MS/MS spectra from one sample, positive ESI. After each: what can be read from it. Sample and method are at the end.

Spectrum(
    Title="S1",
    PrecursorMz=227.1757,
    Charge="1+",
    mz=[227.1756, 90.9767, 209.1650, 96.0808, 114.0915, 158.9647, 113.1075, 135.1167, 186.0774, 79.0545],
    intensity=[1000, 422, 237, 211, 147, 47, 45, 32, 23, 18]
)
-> Ion formula probably C12H23N2O2+. Confidence 0.62. It comes off at 7.1 min.
Peak formulas, by exact mass: 227.1756 = C12H23N2O2+ precursor; 209.1650 = C12H21N2O+; 135.1167 = C10H15+; 114.0915 = C6H12NO+; 113.1075 = C6H13N2+; 96.0808 = C6H10N+; 79.0545 = C6H7+

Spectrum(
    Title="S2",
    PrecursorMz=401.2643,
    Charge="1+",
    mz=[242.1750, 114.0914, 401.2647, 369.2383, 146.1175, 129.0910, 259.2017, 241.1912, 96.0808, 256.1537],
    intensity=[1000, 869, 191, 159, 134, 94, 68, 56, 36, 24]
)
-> Tentatively COC(=O)CCCCCNC(=O)CCCCC(=O)NCCCCCC(=O)OC or a related isomer (C20H36N2O6, [M+H]+). Likely class: Fatty Acyls. Confidence 0.52. It comes off at 8.8 min.
Peak formulas, by exact mass: 401.2647 = C20H37N2O6+ precursor; 369.2383 = C19H33N2O5+; 259.2017 = C13H27N2O3+; 242.1750 = C13H24NO3+; 241.1912 = C13H25N2O2+; 146.1175 = C7H16NO2+; 129.0910 = C7H13O2+; 114.0914 = C6H12NO+

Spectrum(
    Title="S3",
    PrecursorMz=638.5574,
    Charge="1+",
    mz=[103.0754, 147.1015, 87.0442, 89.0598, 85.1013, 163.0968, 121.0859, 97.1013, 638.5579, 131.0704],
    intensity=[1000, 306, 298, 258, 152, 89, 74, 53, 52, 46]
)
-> Likely formula C35H72O8 ([M+NH4]+, ion C35H76NO8+). Confidence 0.70. It comes off at 7.8 min.
Chance of each structure for C35H72O8 [M+NH4]+: 0.07 CCCCCCCCCCCCCCCCCCCCOCCOCCOCCOCCOCCOCCOCCOC (in silico); 0.03 CCCCCCCCCCCOCCOCCOCCOCOCCOCCOCCOCCCCCCCCCCC (in silico); 0.90 none of these
Peak formulas, by exact mass: 638.5579 = C35H76NO8+ precursor; 163.0968 = C7H15O4+; 147.1015 = C7H15O3+; 131.0704 = C6H11O3+; 121.0859 = C5H13O3+; 103.0754 = C5H11O2+; 97.1013 = C7H13+; 87.0442 = C4H7O2+; 85.1013 = C6H13+

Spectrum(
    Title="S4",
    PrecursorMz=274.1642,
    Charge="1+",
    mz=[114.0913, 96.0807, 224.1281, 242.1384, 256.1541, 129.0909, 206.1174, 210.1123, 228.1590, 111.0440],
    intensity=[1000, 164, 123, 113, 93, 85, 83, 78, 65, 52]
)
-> Tentatively 6-[(6-methoxy-6-oxohexyl)amino]-6-oxohexanoic acid, COC(=O)CCCCCNC(=O)CCCCC(=O)O or a related isomer (C13H23NO5, [M+H]+). Likely class: Fatty Acyls. Confidence 0.51. It comes off at 8.6 min.
Chance of each structure for C13H23NO5 [M+H]+: 0.18 6-[(6-methoxy-6-oxohexyl)amino]-6-oxohexanoic acid, COC(=O)CCCCCNC(=O)CCCCC(=O)O; 0.04 O=C(O)CCCCCNC(=O)CCCCCC(=O)O (in silico); 0.78 none of these
Peak formulas, by exact mass: 256.1541 = C13H22NO4+; 242.1384 = C12H20NO4+; 228.1590 = C12H22NO3+; 224.1281 = C12H18NO3+; 210.1123 = C11H16NO3+; 206.1174 = C12H16NO2+; 129.0909 = C7H13O2+; 114.0913 = C6H12NO+; 111.0440 = C6H7O2+; 96.0807 = C6H10N+

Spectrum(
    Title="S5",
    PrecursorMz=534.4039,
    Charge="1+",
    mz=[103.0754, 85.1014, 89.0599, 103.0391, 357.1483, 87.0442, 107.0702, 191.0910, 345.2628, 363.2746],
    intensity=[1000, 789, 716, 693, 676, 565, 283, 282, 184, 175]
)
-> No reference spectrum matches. Formula: undetermined. By mass alone: 107.0702 C4H11O3+, 103.0754 C5H11O2+, 103.0391 C4H7O3+, 89.0599 C4H9O2+, 87.0442 C4H7O2+, 85.1014 C6H13+. It comes off at 7.3 min.

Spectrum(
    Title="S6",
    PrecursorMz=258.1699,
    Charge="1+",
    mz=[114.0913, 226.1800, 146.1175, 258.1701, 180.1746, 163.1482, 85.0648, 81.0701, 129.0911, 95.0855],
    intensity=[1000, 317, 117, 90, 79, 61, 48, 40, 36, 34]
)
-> Likely formula C13H23NO4 ([M+H]+, ion C13H24NO4+). Likely class: Fatty Acyls. Confidence 0.74. It comes off at 8.2 min.
Peak formulas, by exact mass: 258.1701 = C13H24NO4+ precursor; 180.1746 = C12H22N+; 163.1482 = C12H19+; 146.1175 = C7H16NO2+; 114.0913 = C6H12NO+; 85.0648 = C5H9O+

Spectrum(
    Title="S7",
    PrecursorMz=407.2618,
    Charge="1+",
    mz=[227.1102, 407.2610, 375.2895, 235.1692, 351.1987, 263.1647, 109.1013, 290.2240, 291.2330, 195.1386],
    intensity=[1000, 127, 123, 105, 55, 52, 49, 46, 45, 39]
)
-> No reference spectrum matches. Tentative formulas, best first: C24H39O3S+ (score 0.81, explains 86%). Assuming C24H39O3S+: peaks explained: 375.2895 C24H39O3+, 351.1987 C20H31O3S+, 291.2330 C19H31O2+, 263.1647 C16H23O3+, 235.1692 C15H23O2+, 227.1102 C12H19O2S+, 109.1013 C8H13+. It comes off at 7.1 min.

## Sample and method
Source given for the study: environmental samples
Acquired on: Q Exactive
Sample metadata: method: C18 reverse phase, Q Exactive, positive ESI; material: dissolved organic matter from seawater (PPL extract); extract: solid phase extraction (PPL), methanol
Title: Lab ETNP 2017 and 2018
MassIVE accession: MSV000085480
